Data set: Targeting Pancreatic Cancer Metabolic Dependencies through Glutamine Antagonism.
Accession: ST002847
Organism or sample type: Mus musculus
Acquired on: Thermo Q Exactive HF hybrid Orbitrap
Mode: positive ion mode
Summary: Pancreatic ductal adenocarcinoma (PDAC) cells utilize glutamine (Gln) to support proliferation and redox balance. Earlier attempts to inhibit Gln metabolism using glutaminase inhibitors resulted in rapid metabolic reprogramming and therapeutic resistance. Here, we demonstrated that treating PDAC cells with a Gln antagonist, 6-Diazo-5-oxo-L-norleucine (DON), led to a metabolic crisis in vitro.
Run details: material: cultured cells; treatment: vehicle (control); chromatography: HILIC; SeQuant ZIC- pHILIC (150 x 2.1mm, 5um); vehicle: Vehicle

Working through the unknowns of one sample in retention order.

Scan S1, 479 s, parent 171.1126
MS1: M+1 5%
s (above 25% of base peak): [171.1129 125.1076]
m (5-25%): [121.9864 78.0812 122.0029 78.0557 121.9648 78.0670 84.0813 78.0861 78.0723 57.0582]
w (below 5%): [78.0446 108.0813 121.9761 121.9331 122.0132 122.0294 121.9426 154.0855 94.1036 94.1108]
Ion C8H15N2O2+, likely [M+H]+ of C8H14N2O2; structure open. Class: Carboxylic acids and derivatives. Estimated probability 0.75.
Annotated peaks: 78.0557 = C2H8NO2+ (C6H7N lost) | 84.0813 = C5H10N+ (C3H5NO2 lost) | 108.0813 = C7H10N+ (CH5NO2 lost) | 125.1076 = C7H13N2+ (CH2O2 lost) | 171.1129 = C8H15N2O2+ precursor

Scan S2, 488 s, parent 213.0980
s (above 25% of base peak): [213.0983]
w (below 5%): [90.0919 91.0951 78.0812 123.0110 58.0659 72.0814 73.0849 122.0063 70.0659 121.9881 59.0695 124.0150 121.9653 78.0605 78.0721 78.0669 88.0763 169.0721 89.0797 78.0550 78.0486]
Composition C7H18NO4S+; not identified further. The selected precursor is its M+1 isotope peak.

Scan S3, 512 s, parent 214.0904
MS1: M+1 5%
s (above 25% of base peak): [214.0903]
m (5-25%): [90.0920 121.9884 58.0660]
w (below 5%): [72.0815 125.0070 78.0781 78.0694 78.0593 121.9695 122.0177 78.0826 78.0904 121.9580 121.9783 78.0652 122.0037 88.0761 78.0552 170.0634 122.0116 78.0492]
Small ions: 90.0920 C4H12NO+, 88.0761 C4H10NO+, 78.0552 C2H8NO2+, 72.0815 C4H10N+, 58.0660 C3H8N+.

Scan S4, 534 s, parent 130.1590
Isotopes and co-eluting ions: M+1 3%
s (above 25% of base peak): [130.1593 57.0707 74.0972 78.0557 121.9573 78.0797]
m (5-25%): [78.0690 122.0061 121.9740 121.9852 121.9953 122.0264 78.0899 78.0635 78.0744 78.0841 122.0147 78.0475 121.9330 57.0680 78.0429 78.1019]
Ion formula probably C8H20N+. A better scan would help confirm this. Much of the strong signal is not assigned to this ion.

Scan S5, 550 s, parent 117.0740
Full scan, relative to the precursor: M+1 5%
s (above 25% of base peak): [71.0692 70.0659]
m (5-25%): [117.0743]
Mass differences fit CH2O2 to 71.0692.

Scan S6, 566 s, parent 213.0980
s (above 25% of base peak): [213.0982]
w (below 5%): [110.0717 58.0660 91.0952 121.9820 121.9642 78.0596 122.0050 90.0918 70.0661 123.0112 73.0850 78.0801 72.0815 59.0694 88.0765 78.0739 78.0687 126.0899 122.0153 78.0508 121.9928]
Composition C7H18NO4S+; not identified further. The selected precursor is its M+1 isotope peak.

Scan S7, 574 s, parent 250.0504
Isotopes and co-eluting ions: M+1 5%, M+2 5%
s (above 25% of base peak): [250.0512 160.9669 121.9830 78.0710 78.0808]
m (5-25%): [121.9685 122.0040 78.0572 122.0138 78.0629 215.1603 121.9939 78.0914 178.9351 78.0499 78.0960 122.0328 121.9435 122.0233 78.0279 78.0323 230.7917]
Likely inorganic or metal-containing ion. A better scan would help confirm this. Estimated probability 0.78.

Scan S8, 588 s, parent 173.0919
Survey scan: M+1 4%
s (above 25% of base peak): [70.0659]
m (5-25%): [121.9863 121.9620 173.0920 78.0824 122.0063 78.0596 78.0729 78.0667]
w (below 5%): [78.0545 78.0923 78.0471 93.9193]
Ion C7H13N2O3+, likely [M+H]+ of C7H12N2O3; structure open. Class: Carboxylic acids and derivatives. A better scan would help confirm this. Estimated probability 0.71.
Possible structures for C7H12N2O3 [M+H]+ (probability): 0.09 H-pro-gly-oh, O=C(O)CNC(=O)C1CCCN1 | 0.03 Glycyl-L-proline, NCC(=O)N1CCCC1C(=O)O | 0.88 other
Annotated peaks: 70.0659 = C4H8N+ | 78.0545 = C2H8NO2+ (C5H5NO lost) | 173.0920 = C7H13N2O3+ precursor

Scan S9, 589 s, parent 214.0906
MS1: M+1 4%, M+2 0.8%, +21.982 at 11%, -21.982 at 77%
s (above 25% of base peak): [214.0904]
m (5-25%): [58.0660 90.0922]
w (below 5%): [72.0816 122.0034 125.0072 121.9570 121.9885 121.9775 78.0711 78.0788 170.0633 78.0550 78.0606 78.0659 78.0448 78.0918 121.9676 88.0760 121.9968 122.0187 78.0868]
Small ions: 90.0922 C4H12NO+, 88.0760 C4H10NO+, 78.0550 C2H8NO2+, 72.0816 C4H10N+, 58.0660 C3H8N+.

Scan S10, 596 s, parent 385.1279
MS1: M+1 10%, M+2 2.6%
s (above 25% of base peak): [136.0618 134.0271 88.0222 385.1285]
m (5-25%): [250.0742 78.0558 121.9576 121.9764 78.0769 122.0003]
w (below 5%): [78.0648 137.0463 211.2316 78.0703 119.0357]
[M+H]+ of C14H20N6O5S, probably S-adenosylhomocysteine, Nc1ncnc2c1ncn2C1OC(CSCCC(N)C(=O)O)C(O)C1O. Class: 5'-deoxyribonucleosides. Estimated probability 0.89.
Possible structures for C14H20N6O5S [M+H]+ (probability): 0.89 S-adenosylhomocysteine, Nc1ncnc2c1ncn2C1OC(CSCCC(N)C(=O)O)C(O)C1O | 0.11 other
Annotated peaks: 78.0558 = C2H8NO2+ | 88.0222 = C3H6NS+ | 134.0271 = C4H8NO2S+ | 137.0463 = C5H5N4O+ | 385.1285 = C14H21N6O5S+ precursor

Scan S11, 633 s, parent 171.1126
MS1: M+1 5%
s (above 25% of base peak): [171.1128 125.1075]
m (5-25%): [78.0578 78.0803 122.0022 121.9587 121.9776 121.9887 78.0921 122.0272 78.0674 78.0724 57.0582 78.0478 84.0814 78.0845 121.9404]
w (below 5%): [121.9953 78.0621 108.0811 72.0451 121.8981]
Ion C8H15N2O2+, likely [M+H]+ of C8H14N2O2; structure open.

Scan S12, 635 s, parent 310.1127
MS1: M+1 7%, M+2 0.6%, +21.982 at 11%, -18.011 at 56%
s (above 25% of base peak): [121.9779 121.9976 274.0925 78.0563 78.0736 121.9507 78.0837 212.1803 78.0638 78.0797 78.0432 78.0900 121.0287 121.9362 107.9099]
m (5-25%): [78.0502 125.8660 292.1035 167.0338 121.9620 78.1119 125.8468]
Ion formula probably C11H20NO9+. Much of the strong signal is not assigned to this ion.

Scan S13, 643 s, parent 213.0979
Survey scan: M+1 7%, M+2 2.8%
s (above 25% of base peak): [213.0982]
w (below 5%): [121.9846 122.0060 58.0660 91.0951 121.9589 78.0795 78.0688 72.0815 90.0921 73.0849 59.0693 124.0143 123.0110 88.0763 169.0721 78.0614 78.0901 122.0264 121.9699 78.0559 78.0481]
Composition C7H18NO4S+; not identified further. The selected precursor is its M+1 isotope peak.

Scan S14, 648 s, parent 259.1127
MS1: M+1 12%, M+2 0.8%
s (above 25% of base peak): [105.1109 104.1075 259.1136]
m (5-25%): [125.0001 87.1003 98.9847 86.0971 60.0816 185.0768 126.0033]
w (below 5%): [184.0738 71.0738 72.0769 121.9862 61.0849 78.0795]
Composition C8H21NO6P+; not identified further. The selected precursor is its M+1 isotope peak.

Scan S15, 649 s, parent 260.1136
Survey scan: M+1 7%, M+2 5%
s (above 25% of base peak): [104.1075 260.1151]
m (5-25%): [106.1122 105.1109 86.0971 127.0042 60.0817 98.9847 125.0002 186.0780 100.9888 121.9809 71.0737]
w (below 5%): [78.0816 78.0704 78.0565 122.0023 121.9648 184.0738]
Small ions: 104.1075 C5H14NO+, 86.0971 C5H12N+, 60.0817 C3H10N+. Commonly read as 104.1075 (choline), though other structures fit.

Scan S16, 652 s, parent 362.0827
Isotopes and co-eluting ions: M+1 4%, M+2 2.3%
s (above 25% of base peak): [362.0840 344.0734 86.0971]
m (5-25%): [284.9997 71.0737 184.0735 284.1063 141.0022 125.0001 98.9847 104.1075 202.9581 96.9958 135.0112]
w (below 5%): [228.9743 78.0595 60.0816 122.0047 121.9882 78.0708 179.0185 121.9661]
Small ions: 104.1075 C5H14NO+, 86.0971 C5H12N+, 60.0816 C3H10N+. Commonly read as 104.1075 (choline), though other structures fit.

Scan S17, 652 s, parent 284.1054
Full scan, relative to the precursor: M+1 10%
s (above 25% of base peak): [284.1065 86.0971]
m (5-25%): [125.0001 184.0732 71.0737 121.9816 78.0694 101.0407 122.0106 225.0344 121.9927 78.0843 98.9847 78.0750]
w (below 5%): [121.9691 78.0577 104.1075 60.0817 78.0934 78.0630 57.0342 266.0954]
Mass differences fit C3H9N to 225.0344. Small ions: 104.1075 C5H14NO+, 86.0971 C5H12N+, 57.0342 C3H5O+.

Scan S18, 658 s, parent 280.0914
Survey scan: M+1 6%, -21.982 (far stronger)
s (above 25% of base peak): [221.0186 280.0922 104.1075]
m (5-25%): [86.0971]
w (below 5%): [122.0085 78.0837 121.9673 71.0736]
[M+Na]+ of C8H20NO6P: Glycero-3-phosphocholine, C[N+](C)(C)CCOP(=O)([O-])OCC(O)CO.

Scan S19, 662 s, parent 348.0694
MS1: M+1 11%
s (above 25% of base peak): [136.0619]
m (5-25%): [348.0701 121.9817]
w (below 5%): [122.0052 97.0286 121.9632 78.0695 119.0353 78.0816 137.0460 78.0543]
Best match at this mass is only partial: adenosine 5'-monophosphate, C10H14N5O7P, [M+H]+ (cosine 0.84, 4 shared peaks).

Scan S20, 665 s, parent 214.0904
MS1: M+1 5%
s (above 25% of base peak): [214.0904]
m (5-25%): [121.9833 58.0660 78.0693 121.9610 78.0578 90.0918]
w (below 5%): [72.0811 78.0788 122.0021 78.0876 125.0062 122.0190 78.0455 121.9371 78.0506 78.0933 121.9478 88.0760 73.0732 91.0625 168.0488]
Mass differences fit C2H6O to 168.0488, C2H8NO4P to 73.0732. Small ions: 90.0918 C4H12NO+, 88.0760 C4H10NO+, 72.0811 C4H10N+, 58.0660 C3H8N+.

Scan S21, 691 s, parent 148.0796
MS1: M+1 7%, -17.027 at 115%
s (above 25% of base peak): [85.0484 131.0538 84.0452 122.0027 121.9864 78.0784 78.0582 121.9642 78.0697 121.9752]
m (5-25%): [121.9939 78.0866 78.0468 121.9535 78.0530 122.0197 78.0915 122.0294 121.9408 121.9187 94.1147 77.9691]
Composition C5H11N2O3+; not identified further. The selected precursor is its M+1 isotope peak.

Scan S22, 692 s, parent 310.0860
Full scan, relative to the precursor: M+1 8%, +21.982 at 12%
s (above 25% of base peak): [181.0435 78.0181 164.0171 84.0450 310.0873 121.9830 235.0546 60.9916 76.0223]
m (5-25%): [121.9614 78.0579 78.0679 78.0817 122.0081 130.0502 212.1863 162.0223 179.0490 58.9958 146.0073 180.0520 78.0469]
Small ions: 130.0502 C5H8NO3+, 84.0450 C4H6NO+. Commonly read as 84.0450 (glutamate or glutamine fragment), though other structures fit.
